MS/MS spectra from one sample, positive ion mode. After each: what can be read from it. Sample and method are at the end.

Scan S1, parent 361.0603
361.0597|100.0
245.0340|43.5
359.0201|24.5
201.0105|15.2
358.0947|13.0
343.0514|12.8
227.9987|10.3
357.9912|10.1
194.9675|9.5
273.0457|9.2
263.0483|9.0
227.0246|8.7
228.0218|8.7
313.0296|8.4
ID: Precursor loses H2O to 343.0514. RT 85 s.

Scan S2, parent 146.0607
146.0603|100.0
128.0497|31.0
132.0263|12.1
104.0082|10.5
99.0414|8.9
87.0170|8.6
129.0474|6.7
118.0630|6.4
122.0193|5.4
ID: Ion formula C9H8NO+; adduct and structure open. May be an in-source fragment. RT 132 s.

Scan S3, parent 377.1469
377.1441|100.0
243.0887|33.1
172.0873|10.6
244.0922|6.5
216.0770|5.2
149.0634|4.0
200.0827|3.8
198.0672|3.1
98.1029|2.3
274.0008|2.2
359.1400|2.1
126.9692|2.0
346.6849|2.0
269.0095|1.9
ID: [M+H]+ of C17H20N4O6; best candidate, uncertain: Riboflavin, Cc1cc2nc3c(=O)[nH]c(=O)nc-3n(CC(O)C(O)C(O)CO)c2cc1C. RT 137 s.
Ranked candidates for C17H20N4O6 [M+H]+: Riboflavin, Cc1cc2nc3c(=O)[nH]c(=O)nc-3n(CC(O)C(O)C(O)CO)c2cc1C, p=0.58 | Cc1ccc2c(nc3c(=O)[nH]c(=O)nc-3n2CC(O)C(O)C(O)CO)c1C, p=0.12 | Cc1ccc2nc3c(=O)[nH]c(=O)nc-3n(CC(O)C(O)C(O)CO)c2c1C, p=0.03 | other, p=0.27
Peak assignments: 377.1441 C17H21N4O6+ (precursor) | 243.0887 C12H11N4O2+ (loss of C5H10O4) | 216.0770 C11H10N3O2+ (loss of C6H11NO4) | 200.0827 C11H10N3O+ (loss of C6H11NO5) | 198.0672 C11H8N3O+ (loss of C6H13NO5) | 172.0873 C10H10N3+

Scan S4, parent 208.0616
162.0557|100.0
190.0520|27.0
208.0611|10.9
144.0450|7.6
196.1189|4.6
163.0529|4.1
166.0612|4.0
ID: Ion C10H10NO4+, likely [M+H]+ of C10H9NO4; structure open. A better scan would help confirm this. RT 91 s.
Peak assignments: 208.0611 C10H10NO4+ (precursor) | 162.0557 C9H8NO2+ (loss of CH2O2) | 144.0450 C9H6NO+ (loss of CH2O2 + H2O)

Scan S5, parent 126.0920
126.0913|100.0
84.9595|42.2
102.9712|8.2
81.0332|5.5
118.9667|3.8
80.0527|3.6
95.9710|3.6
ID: Best ion formula, uncertain: C7H12NO+. A better scan would help confirm this. RT 132 s.

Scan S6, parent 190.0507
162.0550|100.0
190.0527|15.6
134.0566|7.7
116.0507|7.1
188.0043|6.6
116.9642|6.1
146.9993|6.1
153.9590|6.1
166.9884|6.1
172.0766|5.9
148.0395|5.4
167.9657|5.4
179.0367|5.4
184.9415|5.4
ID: Ion C10H8NO3+, likely [M+H]+ of C10H7NO3; structure open. A better scan would help confirm this. RT 94 s.
Ranked candidates for C10H7NO3 [M+H]+: Kynurenic acid, O=C(O)c1cc(=O)c2ccccc2[nH]1, p=0.12 | other, p=0.88
Peak assignments: 162.0550 C9H8NO2+ (loss of CO) | 148.0395 C8H6NO2+ (loss of C2H2O) | 116.0507 C8H6N+ (loss of C2H2O3)

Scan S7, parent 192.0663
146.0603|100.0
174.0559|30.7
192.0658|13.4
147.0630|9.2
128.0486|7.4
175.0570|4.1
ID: Likely (2-oxo-2,3-dihydro-1H-indol-3-yl)acetic acid, O=C(O)CC1C(O)=Nc2ccccc21 (C10H9NO3, [M+H]+). Class: Indoles and derivatives. RT 130 s.
Ranked candidates for C10H9NO3 [M+H]+: (2-oxo-2,3-dihydro-1H-indol-3-yl)acetic acid, O=C(O)CC1C(O)=Nc2ccccc21, p=0.78 | 4-hydroxy-1,2-dihydroquinoline-2-carboxylic acid, O=C(O)C1C=C(O)c2ccccc2N1, p=0.03 | other, p=0.19
Peak assignments: 192.0658 C10H10NO3+ (precursor) | 174.0559 C10H8NO2+ (loss of H2O) | 146.0603 C9H8NO+ (loss of CH2O2) | 128.0486 C9H6N+ (loss of CH2O2 + H2O)

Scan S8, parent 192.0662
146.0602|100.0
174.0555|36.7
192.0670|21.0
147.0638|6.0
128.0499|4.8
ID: Likely (2-oxo-2,3-dihydro-1H-indol-3-yl)acetic acid, O=C(O)CC1C(O)=Nc2ccccc21 (C10H9NO3, [M+H]+). Class: Indoles and derivatives. RT 129 s.
Ranked candidates for C10H9NO3 [M+H]+: (2-oxo-2,3-dihydro-1H-indol-3-yl)acetic acid, O=C(O)CC1C(O)=Nc2ccccc21, p=0.78 | 4-hydroxy-1,2-dihydroquinoline-2-carboxylic acid, O=C(O)C1C=C(O)c2ccccc2N1, p=0.03 | other, p=0.19
Peak assignments: 192.0670 C10H10NO3+ (precursor) | 174.0555 C10H8NO2+ (loss of H2O) | 146.0602 C9H8NO+ (loss of CH2O2) | 128.0499 C9H6N+ (loss of CH2O2 + H2O)

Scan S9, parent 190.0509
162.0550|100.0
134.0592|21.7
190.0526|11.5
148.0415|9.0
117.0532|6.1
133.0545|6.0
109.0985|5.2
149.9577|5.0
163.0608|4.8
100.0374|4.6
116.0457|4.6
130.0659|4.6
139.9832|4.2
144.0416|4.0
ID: [M+H]+ of C10H7NO3; best candidate, uncertain: Kynurenic acid, O=C(O)c1cc(=O)c2ccccc2[nH]1. A better scan would help confirm this. RT 94 s.
Ranked candidates for C10H7NO3 [M+H]+: Kynurenic acid, O=C(O)c1cc(=O)c2ccccc2[nH]1, p=0.69 | 8-hydroxy-2-quinolinecarboxylic acid, O=C(O)c1ccc2cccc(O)c2n1, p=0.04 | other, p=0.27
Peak assignments: 162.0550 C9H8NO2+ (loss of CO) | 134.0592 C8H8NO+ (loss of C2O2)

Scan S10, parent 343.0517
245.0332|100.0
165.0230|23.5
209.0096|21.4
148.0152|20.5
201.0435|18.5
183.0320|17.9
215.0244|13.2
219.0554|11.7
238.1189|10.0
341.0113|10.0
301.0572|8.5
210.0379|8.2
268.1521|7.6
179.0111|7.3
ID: Candidate ion formulas, none certain: C13H16N2O5PS+ (80% of fragment height). RT 88 s.

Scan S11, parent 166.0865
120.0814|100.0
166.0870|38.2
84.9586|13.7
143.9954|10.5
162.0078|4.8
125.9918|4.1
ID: Likely Phenylalanine, NC(Cc1ccccc1)C(=O)O (C9H11NO2, [M+H]+). A better scan would help confirm this. RT 33 s.
Ranked candidates for C9H11NO2 [M+H]+: Phenylalanine, NC(Cc1ccccc1)C(=O)O, p=0.88 | other, p=0.12
Peak assignments: 166.0870 C9H12NO2+ (precursor) | 120.0814 C8H10N+ phenylalanine immonium

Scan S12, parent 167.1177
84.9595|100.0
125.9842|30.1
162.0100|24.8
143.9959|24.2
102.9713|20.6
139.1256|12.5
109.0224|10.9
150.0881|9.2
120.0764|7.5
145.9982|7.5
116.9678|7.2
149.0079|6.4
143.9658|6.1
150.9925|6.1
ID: Best ion formula, uncertain: C9H15N2O+. This ion alone may not settle the call. Much of the strong signal is not assigned to this ion. RT 54 s.

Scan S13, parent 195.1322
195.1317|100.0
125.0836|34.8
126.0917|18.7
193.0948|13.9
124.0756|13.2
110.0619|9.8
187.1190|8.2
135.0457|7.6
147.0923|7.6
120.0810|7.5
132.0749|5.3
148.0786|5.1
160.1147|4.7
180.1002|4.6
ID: Not annotated. RT 138 s.

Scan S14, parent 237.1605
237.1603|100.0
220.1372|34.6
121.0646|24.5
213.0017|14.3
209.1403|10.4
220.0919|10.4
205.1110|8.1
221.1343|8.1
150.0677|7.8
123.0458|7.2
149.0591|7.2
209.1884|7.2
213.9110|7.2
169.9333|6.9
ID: Best ion formula, uncertain: C13H21N2O2+. RT 53 s.

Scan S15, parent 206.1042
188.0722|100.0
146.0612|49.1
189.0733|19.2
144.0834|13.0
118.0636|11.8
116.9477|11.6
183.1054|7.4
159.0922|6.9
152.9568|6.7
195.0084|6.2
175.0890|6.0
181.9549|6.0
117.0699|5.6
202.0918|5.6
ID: No annotation. RT 59 s.

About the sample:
Source: Homo sapiens
Acquired on: impact
Preparation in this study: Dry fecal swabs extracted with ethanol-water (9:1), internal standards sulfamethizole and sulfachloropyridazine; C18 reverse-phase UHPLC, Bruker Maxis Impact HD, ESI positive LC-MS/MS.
This injection: clinical group: healthy; method: C18 reverse phase, ESI positive, Maxis Impact HD; time: day 24; extract: ethanol-water (9:1); material: feces
Title: Malawi Legume Study
Tags: Stool, metabolomics
MassIVE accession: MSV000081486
